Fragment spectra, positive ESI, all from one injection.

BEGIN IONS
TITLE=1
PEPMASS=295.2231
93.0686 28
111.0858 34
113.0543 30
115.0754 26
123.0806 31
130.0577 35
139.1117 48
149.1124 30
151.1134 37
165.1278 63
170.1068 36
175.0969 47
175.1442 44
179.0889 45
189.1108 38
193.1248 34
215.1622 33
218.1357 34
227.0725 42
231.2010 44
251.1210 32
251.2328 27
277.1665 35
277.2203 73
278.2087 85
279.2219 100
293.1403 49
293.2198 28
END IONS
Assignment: Ion formula C18H31O3+; adduct and structure open. A better scan would help confirm this. Much of the strong signal is not assigned to this ion. Eluted at 5.2 min.

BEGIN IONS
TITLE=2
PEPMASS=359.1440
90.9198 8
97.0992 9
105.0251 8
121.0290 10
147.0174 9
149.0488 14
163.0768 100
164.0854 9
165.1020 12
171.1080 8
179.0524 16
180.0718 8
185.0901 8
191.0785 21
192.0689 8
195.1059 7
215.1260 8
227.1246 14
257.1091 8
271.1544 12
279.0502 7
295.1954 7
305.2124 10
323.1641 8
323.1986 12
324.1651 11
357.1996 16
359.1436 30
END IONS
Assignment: Best ion formula, uncertain: C20H23O6+. A better scan would help confirm this. Eluted at 5.1 min.

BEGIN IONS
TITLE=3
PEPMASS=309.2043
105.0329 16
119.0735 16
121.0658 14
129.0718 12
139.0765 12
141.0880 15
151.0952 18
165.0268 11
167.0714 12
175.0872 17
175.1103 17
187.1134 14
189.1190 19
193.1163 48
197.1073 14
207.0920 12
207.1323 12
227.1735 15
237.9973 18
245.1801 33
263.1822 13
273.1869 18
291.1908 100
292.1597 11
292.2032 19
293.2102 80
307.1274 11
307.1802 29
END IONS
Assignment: Ion formula C18H29O4+; adduct and structure open. A better scan would help confirm this. Eluted at 5.3 min.

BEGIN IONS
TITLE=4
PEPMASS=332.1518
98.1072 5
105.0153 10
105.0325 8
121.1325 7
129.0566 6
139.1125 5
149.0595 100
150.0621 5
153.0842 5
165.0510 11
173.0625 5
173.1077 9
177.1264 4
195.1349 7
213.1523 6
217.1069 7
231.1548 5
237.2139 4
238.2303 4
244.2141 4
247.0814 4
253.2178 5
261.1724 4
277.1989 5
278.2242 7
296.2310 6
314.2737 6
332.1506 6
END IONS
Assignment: Best ion formula, uncertain: C18H22NO5+. A better scan would help confirm this. Estimated probability 0.78. Eluted at 5.3 min.
Peaks:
- 332.1506 C18H22NO5+ (precursor)
- 217.1069 C10H17O5+
- 177.1264 C12H17O+
- 149.0595 C9H9O2+
- 139.1125 C9H15O+
- 105.0325 C7H5O+

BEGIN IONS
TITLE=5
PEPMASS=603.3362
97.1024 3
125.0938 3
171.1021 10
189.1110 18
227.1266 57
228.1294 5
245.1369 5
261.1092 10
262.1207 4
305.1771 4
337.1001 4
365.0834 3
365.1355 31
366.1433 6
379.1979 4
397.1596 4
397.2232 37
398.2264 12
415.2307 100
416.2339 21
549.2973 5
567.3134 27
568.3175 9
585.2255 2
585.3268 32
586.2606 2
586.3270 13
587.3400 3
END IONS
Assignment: Best ion formula, uncertain: C30H51O12+. Eluted at 5.2 min.
Peaks:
- 585.3268 C30H49O11+ loss of H2O
- 567.3134 C30H47O10+ loss of 2 H2O
- 415.2307 C21H35O8+
- 397.2232 C21H33O7+
- 379.1979 C17H31O9+
- 245.1369 C12H21O5+
- 227.1266 C12H19O4+
- 189.1110 C9H17O4+
- 171.1021 C9H15O3+

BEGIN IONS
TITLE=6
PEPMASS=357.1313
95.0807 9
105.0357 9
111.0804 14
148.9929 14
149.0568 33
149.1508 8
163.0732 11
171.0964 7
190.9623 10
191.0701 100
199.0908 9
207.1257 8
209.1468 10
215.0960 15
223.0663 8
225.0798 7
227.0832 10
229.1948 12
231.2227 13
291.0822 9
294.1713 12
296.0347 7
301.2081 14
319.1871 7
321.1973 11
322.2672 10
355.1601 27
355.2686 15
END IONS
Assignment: Best ion formula, uncertain: C20H21O6+. A better scan would help confirm this. Eluted at 5.1 min.

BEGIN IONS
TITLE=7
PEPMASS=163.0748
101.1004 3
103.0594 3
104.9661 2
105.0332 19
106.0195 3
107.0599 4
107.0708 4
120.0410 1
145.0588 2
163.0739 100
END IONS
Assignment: Best ion formula, uncertain: C10H11O2+. Possibly formed in the source. Eluted at 5.3 min.

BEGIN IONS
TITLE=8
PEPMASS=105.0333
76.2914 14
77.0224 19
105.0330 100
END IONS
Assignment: Best ion formula, uncertain: C7H5O+. Possibly formed in the source. Eluted at 5.3 min.

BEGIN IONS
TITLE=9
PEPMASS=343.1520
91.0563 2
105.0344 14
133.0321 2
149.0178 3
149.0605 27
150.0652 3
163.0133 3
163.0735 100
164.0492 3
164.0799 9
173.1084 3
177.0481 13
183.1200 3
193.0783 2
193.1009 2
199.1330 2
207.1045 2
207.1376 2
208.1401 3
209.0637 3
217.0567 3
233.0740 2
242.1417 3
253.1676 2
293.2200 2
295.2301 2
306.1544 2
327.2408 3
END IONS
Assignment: Best ion formula, uncertain: C20H23O5+. Much of the strong signal is not assigned to this ion. Eluted at 5.1 min.

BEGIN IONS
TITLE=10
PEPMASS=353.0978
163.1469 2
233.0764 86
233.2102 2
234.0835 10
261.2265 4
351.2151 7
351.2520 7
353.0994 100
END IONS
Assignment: Ion C18H18NaO6+, likely [M+Na]+ of C18H18O6; structure open. A better scan would help confirm this. Estimated probability 0.71. Eluted at 5.6 min.
Peaks:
- 353.0994 C18H18NaO6+ (precursor)
- 233.0764 C11H14NaO4+
Structure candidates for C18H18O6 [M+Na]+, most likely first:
- O=C(OCCOCCOC(=O)c1ccccc1O)c1ccccc1 (in silico) 0.14
- not listed 0.86

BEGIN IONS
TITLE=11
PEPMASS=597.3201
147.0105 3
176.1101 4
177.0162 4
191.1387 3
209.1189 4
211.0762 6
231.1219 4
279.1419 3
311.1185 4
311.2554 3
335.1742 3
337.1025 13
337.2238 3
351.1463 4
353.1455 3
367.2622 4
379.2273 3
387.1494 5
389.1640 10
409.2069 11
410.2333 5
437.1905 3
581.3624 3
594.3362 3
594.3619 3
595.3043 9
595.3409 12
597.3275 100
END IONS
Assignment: Best ion formula, uncertain: C29H50NaO11+. This ion alone may not settle the call. Eluted at 5.1 min.

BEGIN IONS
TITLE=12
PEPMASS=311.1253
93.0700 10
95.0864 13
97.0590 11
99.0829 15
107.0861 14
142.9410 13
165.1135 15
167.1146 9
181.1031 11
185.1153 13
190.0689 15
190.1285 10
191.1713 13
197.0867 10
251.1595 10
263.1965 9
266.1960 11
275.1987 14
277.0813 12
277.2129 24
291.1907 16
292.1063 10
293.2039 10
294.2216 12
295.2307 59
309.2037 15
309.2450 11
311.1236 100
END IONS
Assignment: Low-mass fragments fit 107.0861 C8H11+, 95.0864 C7H11+. Formula: undetermined. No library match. Eluted at 5.2 min.

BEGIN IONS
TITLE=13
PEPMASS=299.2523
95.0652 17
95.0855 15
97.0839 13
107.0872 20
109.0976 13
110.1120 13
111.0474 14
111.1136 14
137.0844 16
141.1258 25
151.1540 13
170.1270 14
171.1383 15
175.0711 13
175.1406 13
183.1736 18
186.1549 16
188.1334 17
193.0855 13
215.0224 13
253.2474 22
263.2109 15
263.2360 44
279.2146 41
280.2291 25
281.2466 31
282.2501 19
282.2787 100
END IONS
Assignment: Losses from the precursor: CH2O2 to 253.2474. Low-mass fragments fit 107.0872 C8H11+. Formula: undetermined. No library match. Eluted at 5.5 min.

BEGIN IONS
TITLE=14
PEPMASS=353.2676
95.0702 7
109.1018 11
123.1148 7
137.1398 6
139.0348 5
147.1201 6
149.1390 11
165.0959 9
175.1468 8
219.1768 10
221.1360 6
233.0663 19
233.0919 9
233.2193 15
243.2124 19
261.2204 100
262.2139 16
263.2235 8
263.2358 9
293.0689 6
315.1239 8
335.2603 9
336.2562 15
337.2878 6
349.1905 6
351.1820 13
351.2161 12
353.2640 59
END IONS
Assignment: Candidate ion formulas, none certain: C21H37O4+, score 0.83. The first would be C21H36O4 as [M+H]+. Assuming C21H37O4+: fragment formulas: 335.2603 C21H35O3+, 263.2358 C18H31O+, 261.2204 C18H29O+, 243.2124 C18H27+, 219.1768 C15H23O+, 175.1468 C13H19+, 109.1018 C8H13+. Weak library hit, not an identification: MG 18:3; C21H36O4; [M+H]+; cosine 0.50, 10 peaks. Eluted at 5.5 min.

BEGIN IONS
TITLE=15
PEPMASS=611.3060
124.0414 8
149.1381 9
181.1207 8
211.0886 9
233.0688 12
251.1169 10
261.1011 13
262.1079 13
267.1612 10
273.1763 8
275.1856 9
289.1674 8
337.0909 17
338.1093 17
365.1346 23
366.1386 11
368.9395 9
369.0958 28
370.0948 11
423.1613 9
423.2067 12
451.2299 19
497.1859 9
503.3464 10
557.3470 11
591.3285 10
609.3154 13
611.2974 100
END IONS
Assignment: Ion formula C29H48NaO12+; adduct and structure open. This ion alone may not settle the call. Much of the strong signal is not assigned to this ion. Eluted at 5.1 min.

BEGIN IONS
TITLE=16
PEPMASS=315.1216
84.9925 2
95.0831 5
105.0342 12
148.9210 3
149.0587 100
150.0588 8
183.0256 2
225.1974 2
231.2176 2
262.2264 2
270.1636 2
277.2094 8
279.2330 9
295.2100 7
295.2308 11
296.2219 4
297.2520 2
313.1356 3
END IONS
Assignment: Ion C18H19O5+, likely [M+H]+ of C18H18O5; structure open. A better scan would help confirm this. Estimated probability 0.74. Eluted at 5.2 min.
Peaks:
- 149.0587 C9H9O2+
- 105.0342 C7H5O+
Structure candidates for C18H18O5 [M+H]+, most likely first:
- Diethylene glycol dibenzoate, O=C(OCCOCCOC(=O)c1ccccc1)c1ccccc1 0.31
- not listed 0.69

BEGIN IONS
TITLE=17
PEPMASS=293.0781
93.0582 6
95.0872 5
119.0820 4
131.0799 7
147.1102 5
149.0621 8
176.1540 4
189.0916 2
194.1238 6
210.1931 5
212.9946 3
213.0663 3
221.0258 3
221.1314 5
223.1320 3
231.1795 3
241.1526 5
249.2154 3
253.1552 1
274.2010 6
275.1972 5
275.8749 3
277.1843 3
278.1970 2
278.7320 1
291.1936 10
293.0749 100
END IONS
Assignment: Low-mass fragments fit 131.0799 C5H11N2O2+, 95.0872 C7H11+. Formula: undetermined. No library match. Eluted at 5.5 min.

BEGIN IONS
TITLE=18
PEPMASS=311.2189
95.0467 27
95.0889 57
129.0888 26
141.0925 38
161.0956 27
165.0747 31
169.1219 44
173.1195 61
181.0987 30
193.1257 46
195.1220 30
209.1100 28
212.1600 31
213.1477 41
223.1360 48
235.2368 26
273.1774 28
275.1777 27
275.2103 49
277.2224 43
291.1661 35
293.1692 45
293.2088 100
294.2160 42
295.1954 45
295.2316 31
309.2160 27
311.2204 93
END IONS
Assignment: Best ion formula, uncertain: C18H31O4+. A better scan would help confirm this. Much of the strong signal is not assigned to this ion. Eluted at 5.3 min.

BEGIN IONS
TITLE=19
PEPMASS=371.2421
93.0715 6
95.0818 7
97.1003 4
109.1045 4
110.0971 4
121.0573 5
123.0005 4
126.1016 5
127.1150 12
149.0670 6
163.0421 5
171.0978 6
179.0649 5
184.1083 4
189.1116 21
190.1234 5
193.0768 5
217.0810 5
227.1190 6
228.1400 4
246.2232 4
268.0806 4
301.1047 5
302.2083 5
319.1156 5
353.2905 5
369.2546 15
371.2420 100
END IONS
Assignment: Low-mass fragments fit 110.0971 C7H12N+, 97.1003 C7H13+, 93.0715 C7H9+. Formula: undetermined. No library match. Eluted at 5.5 min.

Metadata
Organism or sample type: Homo sapiens
Instrument: maXis
Preparation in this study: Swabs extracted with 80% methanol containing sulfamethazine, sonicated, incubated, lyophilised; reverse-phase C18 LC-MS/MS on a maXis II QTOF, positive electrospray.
Clinical group: deceased
Material: skin swab
Method: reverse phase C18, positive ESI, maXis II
Treatment: decomposition of donor body outdoors
Extract: 80% methanol
Study: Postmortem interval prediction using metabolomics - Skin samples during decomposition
